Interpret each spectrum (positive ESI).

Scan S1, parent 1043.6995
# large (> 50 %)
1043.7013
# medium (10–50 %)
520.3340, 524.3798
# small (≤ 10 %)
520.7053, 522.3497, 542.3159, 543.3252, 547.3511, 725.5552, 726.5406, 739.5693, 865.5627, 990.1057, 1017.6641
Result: Best ion formula, uncertain: C52H105N2O14P2+. Another ion of the same compound would help confirm this. Eluted at 445 s.

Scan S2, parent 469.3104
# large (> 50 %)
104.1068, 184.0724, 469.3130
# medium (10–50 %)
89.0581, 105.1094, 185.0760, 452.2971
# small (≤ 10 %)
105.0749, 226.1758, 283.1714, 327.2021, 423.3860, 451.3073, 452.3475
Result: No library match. Formula: undetermined. Fragments with one fitting formula: 104.1068 C5H14NO+. Often a marker: 104.1068 (choline); isomers are possible. Eluted at 450 s.

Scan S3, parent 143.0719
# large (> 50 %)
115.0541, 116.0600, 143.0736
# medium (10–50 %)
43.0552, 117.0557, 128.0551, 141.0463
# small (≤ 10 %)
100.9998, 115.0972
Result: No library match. Formula: undetermined. Precursor loses HCN to 116.0600. Fragments with one fitting formula: 115.0541 C9H7+, 43.0552 C3H7+. Eluted at 451 s.

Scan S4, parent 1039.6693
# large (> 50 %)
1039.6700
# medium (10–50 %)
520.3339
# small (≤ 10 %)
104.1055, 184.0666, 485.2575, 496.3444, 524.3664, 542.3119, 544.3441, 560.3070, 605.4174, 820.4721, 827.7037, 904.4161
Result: The ion is C52H101N2O14P2+. Another ion of the same compound would help confirm this. Eluted at 453 s.

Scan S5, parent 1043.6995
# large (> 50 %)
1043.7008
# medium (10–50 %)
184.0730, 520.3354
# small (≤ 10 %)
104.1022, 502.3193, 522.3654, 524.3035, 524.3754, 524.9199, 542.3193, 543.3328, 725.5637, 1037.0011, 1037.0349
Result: Best ion formula, uncertain: C52H105N2O14P2+. Another ion of the same compound would help confirm this. Eluted at 470 s.

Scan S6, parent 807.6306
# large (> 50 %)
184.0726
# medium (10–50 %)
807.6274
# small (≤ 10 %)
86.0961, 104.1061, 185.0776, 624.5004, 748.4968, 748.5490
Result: Best ion formula, uncertain: C45H89N2NaO6P+. Another ion of the same compound would help confirm this. (p = 0.82). Eluted at 488 s.

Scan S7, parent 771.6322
# large (> 50 %)
184.0734
# medium (10–50 %)
185.0743, 771.6390 [C44H88N2O6P+ (precursor)]
# small (≤ 10 %)
81.0694 [C6H9+], 123.1159, 149.1310, 524.3654, 630.5469, 631.4371, 712.4868, 713.5057, 760.5461
Result: Likely the lipid SM 39:2;O2 (C44H87N2O6P, [M+H]+). This scan alone may not settle the call. (p = 0.80). Eluted at 490 s.

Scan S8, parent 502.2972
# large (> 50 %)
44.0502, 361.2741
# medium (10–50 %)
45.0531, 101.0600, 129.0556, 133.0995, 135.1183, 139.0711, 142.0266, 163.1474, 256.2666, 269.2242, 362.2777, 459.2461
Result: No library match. Formula: undetermined. Fragments with one fitting formula: 163.1474 C12H19+, 44.0502 C2H6N+. Eluted at 499 s.

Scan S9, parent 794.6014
# large (> 50 %)
184.0721, 794.6024 [C46H85NO7P+ (precursor)]
# medium (10–50 %)
59.0596
# small (≤ 10 %)
60.0800 [C3H10N+], 217.1200, 262.8914, 519.2383, 543.3311, 543.4822, 651.5292, 653.4819, 736.5591, 737.5651, 776.5602
Result: Tentatively the lipid PC O-38:5 (C46H84NO7P, [M+H]+). (p = 0.51). Eluted at 502 s.

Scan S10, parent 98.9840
# large (> 50 %)
80.9733 [H2O3P+ (loss of H2O)]
# medium (10–50 %)
43.0183, 43.0544, 98.9830 [H4O4P+ (precursor)]
# small (≤ 10 %)
43.0286, 65.0366, 81.0126, 97.0109
Result: Best ion formula, uncertain: H4O4P+. Possibly formed in the source. (p = 0.75). Eluted at 506 s.

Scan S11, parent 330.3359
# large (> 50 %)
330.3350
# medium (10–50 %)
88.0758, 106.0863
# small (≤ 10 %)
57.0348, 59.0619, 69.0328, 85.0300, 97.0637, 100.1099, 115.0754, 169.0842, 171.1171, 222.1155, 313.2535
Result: Best ion formula, uncertain: C20H44NO2+. Eluted at 506 s.

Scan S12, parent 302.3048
# large (> 50 %)
302.3050 [C18H40NO2+ (precursor)]
# medium (10–50 %)
60.0814 [C3H10N+], 85.0274
# small (≤ 10 %)
44.0502 [C2H6N+], 59.0586, 70.0661 [C4H8N+], 99.0810 [C6H11O+], 101.0211, 102.0908 [C5H12NO+], 106.0850 [C4H12NO2+], 185.1624, 215.1213, 226.0910, 284.2944 [C18H38NO+ (loss of H2O)]
Result: The ion is C18H40NO2+. (p = 0.92). Eluted at 509 s.
Chance of each structure for C18H36O2 [M+NH4]+: stearic acid, CCCCCCCCCCCCCCCCCC(=O)O 29% | Palmityl acetate, CCCCCCCCCCCCCCCCOC(C)=O 4% | not listed 67%

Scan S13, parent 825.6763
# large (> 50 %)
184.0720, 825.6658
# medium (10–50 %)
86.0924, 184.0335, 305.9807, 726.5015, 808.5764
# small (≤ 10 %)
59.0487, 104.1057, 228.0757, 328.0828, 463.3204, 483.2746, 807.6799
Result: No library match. Formula: undetermined. Fragments with one fitting formula: 104.1057 C5H14NO+, 59.0487 C3H7O+. Eluted at 516 s.

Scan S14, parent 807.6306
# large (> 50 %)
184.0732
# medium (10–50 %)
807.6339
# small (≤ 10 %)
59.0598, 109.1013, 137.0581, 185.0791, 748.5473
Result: Best ion formula, uncertain: C45H89N2NaO6P+. Another ion of the same compound would help confirm this. (p = 0.70). Eluted at 519 s.

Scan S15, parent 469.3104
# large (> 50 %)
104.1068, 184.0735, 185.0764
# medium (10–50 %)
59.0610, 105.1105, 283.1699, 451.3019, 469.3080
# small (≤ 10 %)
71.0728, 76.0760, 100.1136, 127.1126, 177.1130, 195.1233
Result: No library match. Formula: undetermined. Fragments with one fitting formula: 127.1126 C8H15O+, 104.1068 C5H14NO+, 76.0760 C3H10NO+, 59.0610 C2H7N2+. Often a marker: 104.1068 (choline); isomers are possible. Eluted at 527 s.

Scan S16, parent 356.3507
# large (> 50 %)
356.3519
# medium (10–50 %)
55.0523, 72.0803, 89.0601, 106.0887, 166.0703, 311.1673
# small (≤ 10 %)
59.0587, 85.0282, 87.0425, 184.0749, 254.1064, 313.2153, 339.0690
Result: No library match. Formula: undetermined. Fragments with one fitting formula: 89.0601 C4H9O2+, 85.0282 C4H5O2+, 72.0803 C4H10N+. Often a marker: 89.0601 (polyethylene glycol unit); isomers are possible. Eluted at 534 s.

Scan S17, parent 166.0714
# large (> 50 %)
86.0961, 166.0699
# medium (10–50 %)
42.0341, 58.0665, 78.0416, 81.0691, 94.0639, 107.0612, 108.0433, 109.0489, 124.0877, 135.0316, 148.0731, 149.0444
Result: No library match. Formula: undetermined. Precursor loses NH3 to 149.0444. Fragments with one fitting formula: 42.0341 C2H4N+. Eluted at 540 s.

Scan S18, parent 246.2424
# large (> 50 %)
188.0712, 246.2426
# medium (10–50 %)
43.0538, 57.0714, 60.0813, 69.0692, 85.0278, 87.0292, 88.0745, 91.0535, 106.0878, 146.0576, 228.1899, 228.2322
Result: Ion C14H32NO2+, likely [M+H]+ of C14H31NO2; structure open. Eluted at 548 s.

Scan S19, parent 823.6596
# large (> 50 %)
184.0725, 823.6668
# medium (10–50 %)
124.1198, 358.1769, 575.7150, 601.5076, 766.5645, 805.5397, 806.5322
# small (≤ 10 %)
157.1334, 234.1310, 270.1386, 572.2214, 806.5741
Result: Best ion formula, uncertain: C46H91N2NaO6P+. The selected precursor is its M+2 isotope peak. Eluted at 551 s.

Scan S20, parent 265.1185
# large (> 50 %)
130.0492 [C5H8NO3+]
# medium (10–50 %)
43.0179 [C2H3O+], 80.9455, 84.0431 [C4H6NO+], 85.0283 [C4H5O2+], 91.0545 [C7H7+], 97.0655 [C6H9O+], 105.0339 [C7H5O+], 136.0768
# small (≤ 10 %)
73.0319, 84.0640, 127.0711, 129.0623, 229.1564
Result: Likely Phenylacetylglutamine, NC(=O)CCC(NC(=O)Cc1ccccc1)C(=O)O or a close isomer (C13H16N2O4, [M+H]+). Likely class: Carboxylic acids and derivatives. (p = 0.90). Eluted at 553 s.
Chance of each structure for C13H16N2O4 [M+H]+: Phenylacetylglutamine, NC(=O)CCC(NC(=O)Cc1ccccc1)C(=O)O 43% | not listed 57%

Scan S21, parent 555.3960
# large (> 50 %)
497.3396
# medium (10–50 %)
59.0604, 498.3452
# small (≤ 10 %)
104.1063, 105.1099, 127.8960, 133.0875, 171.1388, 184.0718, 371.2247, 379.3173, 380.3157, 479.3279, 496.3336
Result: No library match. Formula: undetermined. Fragments with one fitting formula: 104.1063 C5H14NO+, 59.0604 C2H7N2+. Eluted at 561 s.

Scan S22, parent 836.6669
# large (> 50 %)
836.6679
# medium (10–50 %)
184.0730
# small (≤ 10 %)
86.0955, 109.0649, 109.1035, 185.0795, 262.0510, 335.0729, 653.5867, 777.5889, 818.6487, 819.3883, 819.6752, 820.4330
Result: Best ion formula, uncertain: C47H93N2NaO6P+. The selected precursor is its M+1 isotope peak. (p = 0.83). Eluted at 566 s.

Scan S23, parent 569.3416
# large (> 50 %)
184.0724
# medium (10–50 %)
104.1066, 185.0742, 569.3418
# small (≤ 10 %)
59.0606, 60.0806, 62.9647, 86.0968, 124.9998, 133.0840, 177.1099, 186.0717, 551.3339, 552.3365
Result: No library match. Formula: undetermined. Fragments with one fitting formula: 104.1066 C5H14NO+, 86.0968 C5H12N+, 60.0806 C3H10N+, 59.0606 C2H7N2+. Often a marker: 104.1066 (choline); isomers are possible. Eluted at 570 s.

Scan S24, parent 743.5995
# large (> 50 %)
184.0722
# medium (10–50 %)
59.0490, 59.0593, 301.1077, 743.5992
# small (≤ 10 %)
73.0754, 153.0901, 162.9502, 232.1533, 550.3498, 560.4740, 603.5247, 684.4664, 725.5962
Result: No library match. Formula: undetermined. Fragments with one fitting formula: 73.0754 C3H9N2+, 59.0593 C2H7N2+, 59.0490 C3H7O+. Eluted at 573 s.

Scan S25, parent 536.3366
# large (> 50 %)
104.1069 [C5H14NO+], 184.0742, 518.3248 [C26H49NO7P+ (loss of H2O)]
# medium (10–50 %)
86.0936, 86.9069, 121.1014 [C9H13+], 181.0279, 193.0940, 222.0828, 281.0477, 341.0118, 427.3578, 519.3261, 536.3375 [C26H51NO8P+ (precursor)]
Result: Ion C26H51NO8P+, likely [M+H]+ of C26H50NO8P; structure open. Likely class: Glycerophospholipids. (p = 0.82). Eluted at 575 s.

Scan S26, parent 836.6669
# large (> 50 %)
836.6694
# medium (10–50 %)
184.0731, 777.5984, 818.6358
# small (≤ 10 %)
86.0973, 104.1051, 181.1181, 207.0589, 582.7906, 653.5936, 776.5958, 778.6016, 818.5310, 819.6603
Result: Best ion formula, uncertain: C47H93N2NaO6P+. The selected precursor is its M+1 isotope peak. (p = 0.55). Eluted at 592 s.

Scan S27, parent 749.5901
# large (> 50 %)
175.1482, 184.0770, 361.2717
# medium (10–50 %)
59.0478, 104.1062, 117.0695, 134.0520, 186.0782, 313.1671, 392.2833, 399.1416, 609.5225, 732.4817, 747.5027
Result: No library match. Formula: undetermined. Fragments with one fitting formula: 117.0695 C9H9+, 104.1062 C5H14NO+. Often a marker: 104.1062 (choline); isomers are possible. Eluted at 596 s.

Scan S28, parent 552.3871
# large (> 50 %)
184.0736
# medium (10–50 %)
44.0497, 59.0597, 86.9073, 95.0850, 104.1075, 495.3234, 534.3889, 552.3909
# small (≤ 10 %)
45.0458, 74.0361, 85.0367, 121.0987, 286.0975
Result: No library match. Formula: undetermined. Fragments with one fitting formula: 104.1075 C5H14NO+, 95.0850 C7H11+, 59.0597 C2H7N2+, 44.0497 C2H6N+. Often a marker: 104.1075 (choline); isomers are possible. Eluted at 601 s.

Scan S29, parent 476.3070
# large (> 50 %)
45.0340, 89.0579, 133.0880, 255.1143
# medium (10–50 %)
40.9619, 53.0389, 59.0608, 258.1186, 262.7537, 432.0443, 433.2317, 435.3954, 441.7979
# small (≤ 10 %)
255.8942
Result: Best ion formula, uncertain: C20H46NO11+. Eluted at 602 s.

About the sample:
Sample origin: Homo sapiens
MS platform: 6545 Q-TOF LC/MS
Study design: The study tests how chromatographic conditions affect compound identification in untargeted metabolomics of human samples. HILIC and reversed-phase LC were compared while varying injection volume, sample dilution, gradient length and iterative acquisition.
Dose: 10 uL injection
Study: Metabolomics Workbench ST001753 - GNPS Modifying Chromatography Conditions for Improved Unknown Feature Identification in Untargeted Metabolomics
Keywords: GNPS
